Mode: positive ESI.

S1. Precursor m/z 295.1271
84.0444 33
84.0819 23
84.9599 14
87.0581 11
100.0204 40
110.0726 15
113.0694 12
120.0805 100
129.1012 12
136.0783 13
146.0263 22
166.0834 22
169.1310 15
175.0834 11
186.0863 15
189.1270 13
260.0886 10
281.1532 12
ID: Tentatively Glutamylphenylalanine, NC(CCC(=O)NC(Cc1ccccc1)C(=O)O)C(=O)O (C14H18N2O5, [M+H]+). A better scan would help confirm this. tR 2.1 min.
Structure candidates for C14H18N2O5 [M+H]+, most likely first: Glutamylphenylalanine, NC(CCC(=O)NC(Cc1ccccc1)C(=O)O)C(=O)O 53%; not listed 47%
Peak formulas, by exact mass: 84.0444: C4H6NO+; 120.0805: C8H10N+; 129.1012: C6H13N2O+; 189.1270: C13H17O+

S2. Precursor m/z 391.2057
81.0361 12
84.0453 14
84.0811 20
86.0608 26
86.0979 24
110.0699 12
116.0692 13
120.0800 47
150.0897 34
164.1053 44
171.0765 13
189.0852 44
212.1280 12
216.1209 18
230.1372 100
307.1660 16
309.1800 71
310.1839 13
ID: Best ion formula, uncertain: C17H31N2O8+. A better scan would help confirm this. tR 2.1 min.

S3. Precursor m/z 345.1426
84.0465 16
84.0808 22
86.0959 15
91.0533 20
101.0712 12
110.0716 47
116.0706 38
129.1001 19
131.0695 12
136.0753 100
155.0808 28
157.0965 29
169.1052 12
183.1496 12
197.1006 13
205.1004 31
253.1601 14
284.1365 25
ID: Best ion formula, uncertain: C18H21N2O5+. A better scan would help confirm this. tR 2.1 min.
Peak formulas, by exact mass: 84.0808: C5H10N+; 86.0959: C5H12N+; 91.0533: C7H7+; 101.0712: C4H9N2O+; 116.0706: C5H10NO2+; 131.0695: C6H11O3+; 136.0753: C8H10NO+; 155.0808: C7H11N2O2+; 157.0965: C7H13N2O2+; 205.1004: C16H13+

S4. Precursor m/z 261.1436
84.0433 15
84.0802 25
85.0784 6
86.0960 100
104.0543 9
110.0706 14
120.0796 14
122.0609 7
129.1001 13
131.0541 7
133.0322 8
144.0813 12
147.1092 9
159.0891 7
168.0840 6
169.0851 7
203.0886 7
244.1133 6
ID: Ion C11H21N2O5+, likely [M+H]+ of C11H20N2O5; structure open. A better scan would help confirm this. tR 2.2 min.
Structure candidates for C11H20N2O5 [M+H]+, most likely first: gamma-Glu-Ile, CCC(C)C(NC(=O)CCC(N)C(=O)O)C(=O)O 15%; Gaburedin B, CC(C)CC(NC(=O)NCCCC(=O)O)C(=O)O 6%; 2-[[(4S)-4-amino-4-carboxybutanoyl]amino]hexanoic acid, CCCCC(NC(=O)CCC(N)C(=O)O)C(=O)O 6%; Glu-Leu, CC(C)CC(NC(=O)C(N)CCC(=O)O)C(=O)O 5%; gamma-Glutamylleucine, CC(C)CC(NC(=O)CCC(N)C(=O)O)C(=O)O 4%; not listed 64%
Peak formulas, by exact mass: 84.0802: C5H10N+; 86.0960: C5H12N+; 122.0609: C7H8NO+; 144.0813: C10H10N+; 169.0851: C9H13O3+ loss of C2H8N2O2

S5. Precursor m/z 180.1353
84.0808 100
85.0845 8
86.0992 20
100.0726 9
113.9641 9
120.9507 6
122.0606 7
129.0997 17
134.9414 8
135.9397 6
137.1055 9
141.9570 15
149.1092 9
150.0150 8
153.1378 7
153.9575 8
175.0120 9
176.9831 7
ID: Low-mass fragments fit 84.0808 C5H10N+. Possible markers: 84.0808 (lysine or pipecolate immonium). Formula: undetermined. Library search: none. tR 2.2 min.

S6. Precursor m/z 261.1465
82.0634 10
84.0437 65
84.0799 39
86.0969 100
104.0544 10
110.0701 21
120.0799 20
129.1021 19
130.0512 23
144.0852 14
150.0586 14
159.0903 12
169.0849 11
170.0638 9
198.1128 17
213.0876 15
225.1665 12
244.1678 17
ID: Low-mass fragments fit 86.0969 C5H12N+, 84.0799 C5H10N+, 84.0437 C4H6NO+. Possible markers: 86.0969 (leucine or isoleucine immonium), 84.0799 (lysine or pipecolate immonium), 84.0437 (glutamate or glutamine fragment). Formula: undetermined. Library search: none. tR 2.2 min.

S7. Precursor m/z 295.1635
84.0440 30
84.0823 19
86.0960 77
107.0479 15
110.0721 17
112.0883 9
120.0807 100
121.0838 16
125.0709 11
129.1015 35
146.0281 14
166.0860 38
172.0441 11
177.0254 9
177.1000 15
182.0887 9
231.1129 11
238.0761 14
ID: Ion C15H23N2O4+, likely [M+H]+ of C15H22N2O4; structure open. A better scan would help confirm this. tR 2.2 min.
Peak formulas, by exact mass: 84.0440: C4H6NO+; 86.0960: C5H12N+; 120.0807: C8H10N+; 125.0709: C6H9N2O+; 129.1015: C6H13N2O+; 166.0860: C9H12NO2+; 231.1129: C13H15N2O2+ loss of C2H8O2

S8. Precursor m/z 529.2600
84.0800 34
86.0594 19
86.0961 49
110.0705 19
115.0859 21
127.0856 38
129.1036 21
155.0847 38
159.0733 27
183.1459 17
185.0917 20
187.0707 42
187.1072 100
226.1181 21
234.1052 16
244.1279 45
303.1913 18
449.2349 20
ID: Low-mass fragments fit 155.0847 C12H11+, 115.0859 C5H11N2O+, 110.0705 C5H8N3+, 86.0961 C5H12N+, 86.0594 C4H8NO+, 84.0800 C5H10N+. Possible markers: 110.0705 (histidine immonium), 86.0961 (leucine or isoleucine immonium), 84.0800 (lysine or pipecolate immonium). Formula: undetermined. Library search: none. tR 2.2 min.

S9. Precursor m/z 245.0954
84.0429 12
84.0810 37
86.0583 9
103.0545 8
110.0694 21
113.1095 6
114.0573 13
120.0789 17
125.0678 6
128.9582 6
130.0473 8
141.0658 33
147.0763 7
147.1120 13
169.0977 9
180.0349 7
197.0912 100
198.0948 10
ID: Best ion formula, uncertain: C10H17N2O3S+. tR 2.2 min.
Peak formulas, by exact mass: 84.0810: C5H10N+; 103.0545: C8H7+; 141.0658: C6H9N2O2+; 147.0763: C5H11N2O3+ loss of C5H6S; 147.1120: C6H15N2O2+ loss of C4H2OS; 169.0977: C8H13N2O2+ loss of C2H4OS; 197.0912: C9H13N2O3+ loss of CH4S

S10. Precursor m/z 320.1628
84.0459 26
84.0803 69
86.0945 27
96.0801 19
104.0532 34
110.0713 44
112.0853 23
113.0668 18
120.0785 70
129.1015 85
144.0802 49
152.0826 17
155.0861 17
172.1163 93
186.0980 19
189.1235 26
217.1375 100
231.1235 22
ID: Best ion formula, uncertain: C16H22N3O4+. A better scan would help confirm this. tR 2.2 min.

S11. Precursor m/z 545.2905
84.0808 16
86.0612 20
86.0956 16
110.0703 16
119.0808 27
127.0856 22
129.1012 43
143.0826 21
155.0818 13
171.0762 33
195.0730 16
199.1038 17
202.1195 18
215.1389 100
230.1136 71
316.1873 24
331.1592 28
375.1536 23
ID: Ion C23H41N6O9+, likely [M+H]+ of C23H40N6O9; structure open. tR 2.2 min.
Structure candidates for C23H40N6O9 [M+H]+, most likely first: CC(C)C(NC(=O)C1CCCN1C(=O)C(NC(=O)C(CCC(N)=O)NC(=O)C(N)C(C)O)C(C)O)C(=O)O (in silico) 12%; not listed 88%
Peak formulas, by exact mass: 84.0808: C5H10N+; 86.0956: C5H12N+; 110.0703: C5H8N3+; 119.0808: C4H11N2O2+; 127.0856: C6H11N2O+; 155.0818: C7H11N2O2+; 171.0762: C7H11N2O3+; 195.0730: C4H11N4O5+; 199.1038: C4H15N4O5+; 202.1195: C8H16N3O3+; 215.1389: C10H19N2O3+; 230.1136: C9H16N3O4+; 316.1873: C14H26N3O5+; 375.1536: C16H25NO9+•

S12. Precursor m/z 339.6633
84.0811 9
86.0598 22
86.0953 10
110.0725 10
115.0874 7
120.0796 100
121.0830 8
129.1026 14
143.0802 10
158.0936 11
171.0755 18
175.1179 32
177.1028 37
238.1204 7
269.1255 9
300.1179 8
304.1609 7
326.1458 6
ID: Low-mass fragments fit 129.1026 C6H13N2O+, 115.0874 C5H11N2O+, 86.0598 C4H8NO+, 84.0811 C5H10N+. Formula: undetermined. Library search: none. tR 2.3 min.

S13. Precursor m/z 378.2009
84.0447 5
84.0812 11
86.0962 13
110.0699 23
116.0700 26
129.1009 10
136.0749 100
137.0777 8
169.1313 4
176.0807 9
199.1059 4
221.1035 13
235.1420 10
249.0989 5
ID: [M+H]+ of C19H27N3O5; a weak lead is Tyr-Val-Pro, CC(C)C(NC(=O)C(N)Cc1ccc(O)cc1)C(=O)N1CCCC1C(=O)O or something close to it. tR 2.4 min.
Structure candidates for C19H27N3O5 [M+H]+, most likely first: Tyr-Val-Pro, CC(C)C(NC(=O)C(N)Cc1ccc(O)cc1)C(=O)N1CCCC1C(=O)O 51%; Val-Tyr-Pro, CC(C)C(N)C(=O)NC(Cc1ccc(O)cc1)C(=O)N1CCCC1C(=O)O 12%; not listed 37%
Peak formulas, by exact mass: 84.0447: C4H6NO+; 84.0812: C5H10N+; 86.0962: C5H12N+; 116.0700: C5H10NO2+; 136.0749: C8H10NO+; 221.1035: C12H15NO3+•

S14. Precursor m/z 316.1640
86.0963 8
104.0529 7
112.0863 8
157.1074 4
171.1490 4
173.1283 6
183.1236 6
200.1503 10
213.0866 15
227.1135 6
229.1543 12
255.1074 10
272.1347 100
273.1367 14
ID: Low-mass fragments fit 112.0863 C5H10N3+, 86.0963 C5H12N+. Formula: undetermined. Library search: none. tR 2.4 min.

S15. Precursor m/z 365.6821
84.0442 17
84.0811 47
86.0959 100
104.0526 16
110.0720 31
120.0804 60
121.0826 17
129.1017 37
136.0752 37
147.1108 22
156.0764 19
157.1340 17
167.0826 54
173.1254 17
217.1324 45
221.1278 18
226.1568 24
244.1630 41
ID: Low-mass fragments fit 157.1340 C8H17N2O+, 156.0764 C6H10N3O2+, 120.0804 C8H10N+, 86.0959 C5H12N+, 84.0811 C5H10N+, 84.0442 C4H6NO+. Possible markers: 120.0804 (phenylalanine immonium), 86.0959 (leucine or isoleucine immonium), 84.0811 (lysine or pipecolate immonium). Formula: undetermined. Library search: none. tR 2.5 min.

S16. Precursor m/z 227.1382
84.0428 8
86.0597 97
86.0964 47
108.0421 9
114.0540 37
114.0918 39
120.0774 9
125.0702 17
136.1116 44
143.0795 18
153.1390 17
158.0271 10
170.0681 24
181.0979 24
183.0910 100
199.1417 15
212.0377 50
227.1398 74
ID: Ion formula C11H19N2O3+; adduct and structure open. Class: Carboxylic acids and derivatives. tR 2.5 min.
Peak formulas, by exact mass: 86.0597: C4H8NO+; 86.0964: C5H12N+; 114.0540: C5H8NO2+; 114.0918: C6H12NO+; 125.0702: C6H9N2O+; 136.1116: C9H14N+ loss of C2H5NO3; 153.1390: C9H17N2+ loss of C2H2O3; 170.0681: C7H10N2O3+•; 181.0979: C9H13N2O2+ loss of C2H6O; 227.1398: C11H19N2O3+ (precursor)

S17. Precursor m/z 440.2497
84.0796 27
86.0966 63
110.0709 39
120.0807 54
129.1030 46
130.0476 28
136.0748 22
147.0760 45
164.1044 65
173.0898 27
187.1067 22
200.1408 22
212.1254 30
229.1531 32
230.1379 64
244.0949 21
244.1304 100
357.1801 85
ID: Ion C20H34N5O6+, likely [M+H]+ of C20H33N5O6; structure open. A better scan would help confirm this. tR 2.5 min.
Structure candidates for C20H33N5O6 [M+H]+, most likely first: CC(C)CC(NC(=O)C1CCCN1C(=O)CN)C(=O)NCC(=O)N1CCCC1C(=O)O 28%; CCC(C)C(NC(=O)C1CCCN1C(=O)CN)C(=O)NCC(=O)N1CCCC1C(=O)O 11%; not listed 61%
Peak formulas, by exact mass: 86.0966: C5H12N+; 110.0709: C5H8N3+; 120.0807: C8H10N+; 129.1030: C6H13N2O+; 136.0748: C8H10NO+; 147.0760: C5H11N2O3+; 230.1379: C11H20NO4+; 244.0949: C11H16O6+•

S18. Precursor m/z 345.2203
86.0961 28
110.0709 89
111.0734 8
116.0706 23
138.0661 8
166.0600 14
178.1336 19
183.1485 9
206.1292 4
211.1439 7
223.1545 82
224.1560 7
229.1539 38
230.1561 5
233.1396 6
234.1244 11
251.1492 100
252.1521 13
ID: Probably not a sample metabolite as such: magnesium adduct ion, MgC13H34N2O5Na+. tR 2.8 min.

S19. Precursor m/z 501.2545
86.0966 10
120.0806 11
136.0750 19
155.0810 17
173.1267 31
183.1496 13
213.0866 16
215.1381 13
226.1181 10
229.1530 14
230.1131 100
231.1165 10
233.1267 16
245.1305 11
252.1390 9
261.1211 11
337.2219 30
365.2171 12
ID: Low-mass fragments fit 120.0806 C8H10N+, 86.0966 C5H12N+. Formula: undetermined. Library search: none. tR 2.8 min.

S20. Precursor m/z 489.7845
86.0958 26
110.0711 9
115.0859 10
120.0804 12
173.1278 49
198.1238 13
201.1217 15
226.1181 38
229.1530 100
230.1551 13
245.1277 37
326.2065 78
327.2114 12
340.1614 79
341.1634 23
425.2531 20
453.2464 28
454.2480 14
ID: Low-mass fragments fit 120.0804 C8H10N+, 115.0859 C5H11N2O+, 110.0711 C5H8N3+, 86.0958 C5H12N+. Possible markers: 86.0958 (leucine or isoleucine immonium). Formula: undetermined. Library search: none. tR 2.9 min.

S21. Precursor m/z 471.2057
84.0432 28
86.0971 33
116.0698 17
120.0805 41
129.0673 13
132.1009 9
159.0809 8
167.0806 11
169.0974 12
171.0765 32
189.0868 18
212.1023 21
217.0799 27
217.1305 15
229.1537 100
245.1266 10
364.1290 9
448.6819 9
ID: Low-mass fragments fit 120.0805 C8H10N+, 116.0698 C5H10NO2+, 86.0971 C5H12N+. Possible markers: 120.0805 (phenylalanine immonium), 86.0971 (leucine or isoleucine immonium). Formula: undetermined. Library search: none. tR 2.9 min.

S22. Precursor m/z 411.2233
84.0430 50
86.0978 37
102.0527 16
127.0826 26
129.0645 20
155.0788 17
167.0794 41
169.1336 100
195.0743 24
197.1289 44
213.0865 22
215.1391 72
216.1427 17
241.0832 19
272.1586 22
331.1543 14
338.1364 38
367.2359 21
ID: Best ion formula, uncertain: C19H31N4O6+. A better scan would help confirm this. tR 3.0 min.
Peak formulas, by exact mass: 169.1336: C9H17N2O+; 197.1289: C10H17N2O2+; 213.0865: C9H13N2O4+; 215.1391: C10H19N2O3+; 241.0832: C10H13N2O5+; 338.1364: C15H20N3O6+ loss of C4H11N; 367.2359: C18H31N4O4+ loss of CO2

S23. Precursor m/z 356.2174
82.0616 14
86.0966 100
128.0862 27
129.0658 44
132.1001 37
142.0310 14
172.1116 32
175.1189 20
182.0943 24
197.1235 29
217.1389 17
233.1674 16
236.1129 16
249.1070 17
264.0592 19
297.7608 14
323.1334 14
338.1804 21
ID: Best ion formula, uncertain: C17H30N3O5+. A better scan would help confirm this. tR 3.0 min.

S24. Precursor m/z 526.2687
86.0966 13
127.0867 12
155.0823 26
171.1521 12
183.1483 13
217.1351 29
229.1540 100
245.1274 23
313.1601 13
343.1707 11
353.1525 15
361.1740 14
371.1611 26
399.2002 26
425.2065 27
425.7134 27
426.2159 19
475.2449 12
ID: Low-mass fragments fit 127.0867 C6H11N2O+, 86.0966 C5H12N+. Formula: undetermined. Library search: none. tR 3.0 min.

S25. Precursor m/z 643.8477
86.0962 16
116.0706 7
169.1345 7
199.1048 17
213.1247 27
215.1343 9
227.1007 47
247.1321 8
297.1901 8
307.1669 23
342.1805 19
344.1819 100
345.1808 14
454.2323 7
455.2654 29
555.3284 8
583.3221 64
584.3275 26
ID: Low-mass fragments fit 169.1345 C9H17N2O+, 116.0706 C5H10NO2+, 86.0962 C5H12N+. Possible markers: 86.0962 (leucine or isoleucine immonium). Formula: undetermined. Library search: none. tR 3.0 min.

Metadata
MS platform: maXis
Extract: methanol
Medium: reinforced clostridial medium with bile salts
Run type: medium control
Time: 72 h anaerobic incubation
Method: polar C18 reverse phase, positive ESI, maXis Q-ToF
Strain: Veillonella montpellierensis DNF00314
Data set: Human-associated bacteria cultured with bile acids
